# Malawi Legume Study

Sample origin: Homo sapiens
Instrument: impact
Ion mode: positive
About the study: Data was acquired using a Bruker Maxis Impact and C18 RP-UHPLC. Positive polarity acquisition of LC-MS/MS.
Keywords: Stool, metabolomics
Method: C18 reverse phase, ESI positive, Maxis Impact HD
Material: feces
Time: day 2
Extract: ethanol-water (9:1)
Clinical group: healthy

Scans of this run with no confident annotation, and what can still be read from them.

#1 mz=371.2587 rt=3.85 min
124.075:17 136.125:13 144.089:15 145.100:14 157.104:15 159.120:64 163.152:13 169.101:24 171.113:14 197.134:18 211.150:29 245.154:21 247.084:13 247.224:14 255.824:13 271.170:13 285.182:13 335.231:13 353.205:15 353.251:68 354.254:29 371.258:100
Composition C24H35O3+; not identified further. May be an in-source fragment.

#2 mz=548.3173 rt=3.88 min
95.063:7 136.011:8 149.108:6[C9H13N2+] 182.013:7[C4H8NO5S+] 192.148:6 283.124:11 337.108:12[C17H21O5S+] 348.143:7 352.125:7 409.356:7[C28H45N2+] 424.769:10 450.350:100[C29H44N3O+] 451.349:43 460.996:8 462.182:9 472.830:9 480.189:7 499.296:8 545.405:8 546.319:8 546.393:11 548.319:27[precursor]
Likely formula C29H45N3O5S ([M+H]+, ion C29H46N3O5S+). A better scan would help confirm this.
Possible structures for C29H45N3O5S [M+H]+ (probability): 0.23 CC1CCC2C(=CCCC2(C)C)C1(C)CCC(CCCC1=CCN(CCc2cnc[nH]2)C1=O)OS(=O)(=O)O; 0.20 CC1CCC2C(=CCCC2(C)C)C1(C)CCC(CCCC1=CC(=O)N(CCc2cnc[nH]2)C1)OS(=O)(=O)O; 0.57 other

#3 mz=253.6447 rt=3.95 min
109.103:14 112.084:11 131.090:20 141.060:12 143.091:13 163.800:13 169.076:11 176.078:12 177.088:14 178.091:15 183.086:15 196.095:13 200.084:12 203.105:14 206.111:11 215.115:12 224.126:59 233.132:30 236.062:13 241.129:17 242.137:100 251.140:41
No confident formula. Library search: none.

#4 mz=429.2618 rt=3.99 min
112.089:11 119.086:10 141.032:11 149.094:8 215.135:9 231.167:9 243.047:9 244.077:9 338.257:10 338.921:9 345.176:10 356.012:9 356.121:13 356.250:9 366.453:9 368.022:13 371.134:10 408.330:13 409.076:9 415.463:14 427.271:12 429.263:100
Composition C24H38NaO5+; not identified further. Another ion of the same compound would help confirm this.

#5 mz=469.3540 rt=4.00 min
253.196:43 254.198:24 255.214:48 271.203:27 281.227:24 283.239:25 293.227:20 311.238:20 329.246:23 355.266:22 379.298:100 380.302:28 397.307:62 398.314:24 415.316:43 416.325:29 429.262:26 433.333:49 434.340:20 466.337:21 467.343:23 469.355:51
Composition C27H49O6+; not identified further. A better scan would help confirm this.

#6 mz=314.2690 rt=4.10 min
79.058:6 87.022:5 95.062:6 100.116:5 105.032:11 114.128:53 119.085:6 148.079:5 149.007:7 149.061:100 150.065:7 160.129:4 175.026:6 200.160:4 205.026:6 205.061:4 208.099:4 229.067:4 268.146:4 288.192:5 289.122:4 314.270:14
Tentative composition C18H36NO3+.

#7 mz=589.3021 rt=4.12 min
180.104:3 187.101:3 211.124:4[C14H15N2+] 225.138:3 303.171:3 343.166:100[C19H23N2O4+] 344.170:16 346.196:7[C15H28N3O6+] 348.203:6 349.211:3 406.209:7 407.210:3 416.209:4 421.236:7 462.205:3 464.223:12 465.225:9[C28H33O6+] 466.231:15[C26H32N3O5+] 467.242:6 527.206:3 587.285:10 589.302:29[precursor]
[M+H]+ of C33H40N4O6; best candidate, uncertain: C=CC1=C(C)C(CC2=NC(=Cc3[nH]c(CC4NC(=O)C(C)=C4CC)c(C)c3CCC(=O)O)C(CCC(=O)O)=C2C)NC1=O. Class: Tetrapyrroles and derivatives.
Possible structures for C33H40N4O6 [M+H]+ (probability): 0.55 C=CC1=C(C)C(CC2=NC(=Cc3[nH]c(CC4NC(=O)C(C)=C4CC)c(C)c3CCC(=O)O)C(CCC(=O)O)=C2C)NC1=O; 0.45 other

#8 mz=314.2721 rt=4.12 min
89.984:6 97.101:11[C7H13+] 105.033:19[C7H5O+] 114.129:63[C7H16N+] 130.066:6 136.008:8 137.061:6[C8H9O2+] 149.062:100 150.105:11 173.132:6 186.127:7 196.148:6 222.947:7 225.131:6 232.981:8 233.221:6 235.021:7 251.078:6 267.179:7 294.157:8 307.742:7 314.272:47[precursor]
Tentative composition C18H36NO3+. A better scan would help confirm this.

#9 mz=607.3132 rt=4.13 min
124.077:6[C7H10NO+] 148.076:52[C9H10NO+] 149.086:4 166.089:100 167.090:12 180.102:36[C10H14NO2+] 273.163:9[C21H21+] 274.158:4 287.141:8 291.172:92[C16H23N2O3+] 292.172:11 293.170:6[C12H25N2O6+] 298.132:6 303.171:55[C17H23N2O3+] 304.170:6[C21H22NO+] 305.147:21 306.154:8[C13H24NO7+] 357.144:13 482.231:8 483.241:5 589.298:6[C33H41N4O6+] 607.311:83[precursor]
Tentative composition C33H43N4O7+. Class: Tetrapyrroles and derivatives.

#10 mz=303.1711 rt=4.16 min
148.077:7 166.085:7[C9H12NO2+] 174.094:4 176.032:6 180.103:11[C10H14NO2+] 200.129:4[C10H18NO3+] 213.103:3[C13H13N2O+] 215.121:4 215.152:3 227.120:5[C14H15N2O+] 228.131:6 229.132:6[C14H17N2O+] 230.142:4 231.159:3 243.151:34[C15H19N2O+] 244.149:7 259.913:3 273.158:3[C16H21N2O2+] 274.137:3 282.143:3 295.152:4 303.172:100[precursor]
Tentative composition C17H23N2O3+.

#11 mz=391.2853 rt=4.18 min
133.104:6 145.104:8 147.117:5[C11H15+] 157.104:4 161.133:16[C12H17+] 171.118:3 173.131:5[C13H17+] 175.145:5 195.134:4 207.141:9 214.173:3 227.138:4 245.171:3 246.105:4 337.254:38[C24H33O+] 355.265:100[C24H35O2+] 356.267:27 372.272:4 373.274:79[C24H37O3+] 374.276:17 389.176:8 389.274:4
Composition C24H39O4+; not identified further. A better scan would help confirm this.

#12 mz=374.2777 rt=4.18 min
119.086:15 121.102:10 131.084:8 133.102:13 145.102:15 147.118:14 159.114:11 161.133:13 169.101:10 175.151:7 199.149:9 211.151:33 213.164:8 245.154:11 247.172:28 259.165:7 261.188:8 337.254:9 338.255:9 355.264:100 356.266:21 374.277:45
Fragments with one fitting formula: 161.133 C12H17+, 147.118 C11H15+, 133.102 C10H13+, 121.102 C9H13+, 119.086 C9H11+. No confident formula. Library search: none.

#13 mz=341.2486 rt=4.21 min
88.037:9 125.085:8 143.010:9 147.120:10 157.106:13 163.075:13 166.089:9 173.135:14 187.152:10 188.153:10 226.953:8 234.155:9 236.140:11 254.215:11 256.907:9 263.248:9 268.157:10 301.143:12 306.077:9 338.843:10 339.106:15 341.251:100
Tentative composition C23H33O2+. A better scan would help confirm this.

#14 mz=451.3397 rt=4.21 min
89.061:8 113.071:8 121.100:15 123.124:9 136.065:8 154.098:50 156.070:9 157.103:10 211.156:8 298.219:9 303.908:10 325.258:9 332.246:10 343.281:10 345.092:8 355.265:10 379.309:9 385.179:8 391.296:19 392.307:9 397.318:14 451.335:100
Composition C27H47O5+; not identified further. A better scan would help confirm this.

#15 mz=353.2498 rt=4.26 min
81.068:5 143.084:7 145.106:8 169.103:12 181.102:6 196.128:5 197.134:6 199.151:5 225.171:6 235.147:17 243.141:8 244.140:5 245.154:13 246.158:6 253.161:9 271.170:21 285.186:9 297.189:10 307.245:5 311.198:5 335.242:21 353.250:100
Composition C24H33O2+; not identified further. A better scan would help confirm this.
